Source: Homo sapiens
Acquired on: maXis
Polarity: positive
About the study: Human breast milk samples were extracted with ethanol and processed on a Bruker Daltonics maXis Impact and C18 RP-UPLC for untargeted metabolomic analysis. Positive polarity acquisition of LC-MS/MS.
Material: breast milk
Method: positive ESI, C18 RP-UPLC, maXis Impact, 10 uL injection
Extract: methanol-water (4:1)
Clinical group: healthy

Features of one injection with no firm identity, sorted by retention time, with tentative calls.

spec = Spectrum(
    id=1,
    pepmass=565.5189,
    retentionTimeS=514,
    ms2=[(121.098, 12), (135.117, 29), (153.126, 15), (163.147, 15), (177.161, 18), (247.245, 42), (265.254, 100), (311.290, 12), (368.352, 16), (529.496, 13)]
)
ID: Composition C36H69O4+; not identified further. This scan alone may not settle the call.

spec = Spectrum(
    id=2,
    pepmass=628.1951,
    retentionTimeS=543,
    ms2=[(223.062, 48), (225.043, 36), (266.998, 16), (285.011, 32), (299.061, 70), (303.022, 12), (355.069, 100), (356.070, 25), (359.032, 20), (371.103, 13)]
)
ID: Reads as siloxane background ion. (p = 0.95)

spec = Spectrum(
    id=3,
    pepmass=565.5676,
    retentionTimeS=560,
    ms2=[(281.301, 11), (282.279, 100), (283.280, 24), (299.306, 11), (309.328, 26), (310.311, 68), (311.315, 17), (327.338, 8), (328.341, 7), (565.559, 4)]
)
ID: Likely N-[2-(hexadecanoylamino)ethyl]octadecanamide, CCCCCCCCCCCCCCCCCC(=O)NCCNC(=O)CCCCCCCCCCCCCCC or a close isomer (C36H72N2O2, [M+H]+). Class: Fatty Acyls. This scan alone may not settle the call. (p = 0.73).
Fragment ions: 282.279 C18H36NO+; 299.306 C18H39N2O+; 310.311 C20H40NO+; 327.338 C20H43N2O+
Chance of each structure for C36H72N2O2 [M+H]+: 73% N-[2-(hexadecanoylamino)ethyl]octadecanamide, CCCCCCCCCCCCCCCCCC(=O)NCCNC(=O)CCCCCCCCCCCCCCC; 27% not listed

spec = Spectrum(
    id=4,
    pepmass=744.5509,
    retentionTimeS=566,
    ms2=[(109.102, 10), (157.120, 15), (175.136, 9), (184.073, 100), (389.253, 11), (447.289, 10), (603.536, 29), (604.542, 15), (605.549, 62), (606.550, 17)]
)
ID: Ion formula probably C41H79NO8P+. Class: Glycerophospholipids. (p = 0.78).
Fragment ions: 109.102 C8H13+; 184.073 C5H15NO4P+; 447.289 C23H44O6P+; 603.536 C39H71O4+ loss of C2H8NO4P; 604.542 C35H75NO4P+ loss of C6H4O4; 605.549 C39H73O4+ loss of C2H6NO4P

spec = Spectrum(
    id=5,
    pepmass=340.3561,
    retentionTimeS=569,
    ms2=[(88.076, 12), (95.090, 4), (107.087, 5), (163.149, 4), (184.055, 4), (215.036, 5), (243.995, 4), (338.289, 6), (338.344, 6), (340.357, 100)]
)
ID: Ion formula probably C22H46NO+. This scan alone may not settle the call.

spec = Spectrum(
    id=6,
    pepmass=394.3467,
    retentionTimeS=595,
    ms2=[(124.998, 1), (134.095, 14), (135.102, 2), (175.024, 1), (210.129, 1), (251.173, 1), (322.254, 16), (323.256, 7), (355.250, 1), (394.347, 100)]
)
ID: Composition C28H44N+; not identified further. This scan alone may not settle the call.

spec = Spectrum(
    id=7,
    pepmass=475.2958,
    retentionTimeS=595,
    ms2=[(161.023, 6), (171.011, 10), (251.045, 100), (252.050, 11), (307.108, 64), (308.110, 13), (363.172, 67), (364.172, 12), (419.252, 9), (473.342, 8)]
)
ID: Composition C28H44O4P+; not identified further. This scan alone may not settle the call.

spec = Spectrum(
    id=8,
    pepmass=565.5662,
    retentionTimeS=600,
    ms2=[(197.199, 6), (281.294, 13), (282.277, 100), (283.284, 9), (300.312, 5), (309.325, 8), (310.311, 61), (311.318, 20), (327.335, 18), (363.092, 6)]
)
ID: Composition C36H73N2O2+; not identified further. This scan alone may not settle the call.

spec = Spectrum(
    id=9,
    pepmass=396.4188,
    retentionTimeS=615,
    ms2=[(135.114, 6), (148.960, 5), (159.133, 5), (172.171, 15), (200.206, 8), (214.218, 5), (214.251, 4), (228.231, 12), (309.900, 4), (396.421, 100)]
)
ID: Ion formula probably C26H54NO+.

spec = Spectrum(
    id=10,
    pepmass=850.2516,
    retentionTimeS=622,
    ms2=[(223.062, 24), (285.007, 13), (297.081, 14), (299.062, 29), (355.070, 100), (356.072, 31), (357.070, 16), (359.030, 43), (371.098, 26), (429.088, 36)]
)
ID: Reads as siloxane background ion. (p = 0.95)

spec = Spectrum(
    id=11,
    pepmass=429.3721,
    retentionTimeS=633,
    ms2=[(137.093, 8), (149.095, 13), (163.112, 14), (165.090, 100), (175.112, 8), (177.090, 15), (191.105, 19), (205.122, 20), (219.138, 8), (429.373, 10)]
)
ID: Composition C29H49O2+; not identified further. This scan alone may not settle the call.

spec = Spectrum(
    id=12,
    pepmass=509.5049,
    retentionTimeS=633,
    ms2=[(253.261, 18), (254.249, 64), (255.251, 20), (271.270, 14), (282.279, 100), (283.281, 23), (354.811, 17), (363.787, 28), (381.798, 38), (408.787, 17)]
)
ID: Ion formula probably C32H65N2O2+. This scan alone may not settle the call. Some main peaks are unassigned, so the spectrum may be mixed.

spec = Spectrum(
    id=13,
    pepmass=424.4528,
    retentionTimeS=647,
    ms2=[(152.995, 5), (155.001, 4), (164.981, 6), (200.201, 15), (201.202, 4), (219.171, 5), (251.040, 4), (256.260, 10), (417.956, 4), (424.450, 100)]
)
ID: Composition C28H58NO+; not identified further. This scan alone may not settle the call.

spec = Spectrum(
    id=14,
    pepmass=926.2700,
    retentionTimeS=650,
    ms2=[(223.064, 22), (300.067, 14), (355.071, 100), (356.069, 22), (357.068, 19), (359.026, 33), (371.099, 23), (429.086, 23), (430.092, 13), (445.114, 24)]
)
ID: Reads as siloxane background ion. (p = 0.95)

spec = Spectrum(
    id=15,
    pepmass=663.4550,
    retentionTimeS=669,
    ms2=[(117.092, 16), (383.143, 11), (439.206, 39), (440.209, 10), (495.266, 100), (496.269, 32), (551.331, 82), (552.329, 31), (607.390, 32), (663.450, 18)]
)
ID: [M+H]+ of C42H63O4P, probably Tris(2,4-di-tert-butylphenyl)phosphate, CC(C)(C)c1ccc(OP(=O)(Oc2ccc(C(C)(C)C)cc2C(C)(C)C)Oc2ccc(C(C)(C)C)cc2C(C)(C)C)c(C(C)(C)C)c1. Class: Organic phosphoric acids and derivatives. (p = 0.81).
Fragment ions: 495.266 C30H40O4P+ loss of C12H24; 551.331 C34H48O4P+ loss of C8H16; 607.390 C38H56O4P+ loss of C4H8; 663.450 C42H64O4P+ (precursor)
Chance of each structure for C42H63O4P [M+H]+: 81% Tris(2,4-di-tert-butylphenyl)phosphate, CC(C)(C)c1ccc(OP(=O)(Oc2ccc(C(C)(C)C)cc2C(C)(C)C)Oc2ccc(C(C)(C)C)cc2C(C)(C)C)c(C(C)(C)C)c1; 19% not listed
